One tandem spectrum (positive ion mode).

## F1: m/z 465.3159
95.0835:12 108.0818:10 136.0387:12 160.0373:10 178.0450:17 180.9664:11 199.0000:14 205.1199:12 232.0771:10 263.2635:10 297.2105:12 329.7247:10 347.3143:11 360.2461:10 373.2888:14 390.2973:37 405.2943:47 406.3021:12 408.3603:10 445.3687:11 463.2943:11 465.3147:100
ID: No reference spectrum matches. Formula: undetermined. Neutral losses: C2H4O2 to 405.2943. Observed at 13.5 min.

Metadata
Organisms in the study include: Homo sapiens, Rattus norvegicus
MS platform: maXis
Preparation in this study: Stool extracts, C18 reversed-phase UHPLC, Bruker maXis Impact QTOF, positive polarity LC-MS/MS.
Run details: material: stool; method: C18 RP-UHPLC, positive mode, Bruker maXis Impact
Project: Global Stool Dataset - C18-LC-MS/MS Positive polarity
Keywords: Stool
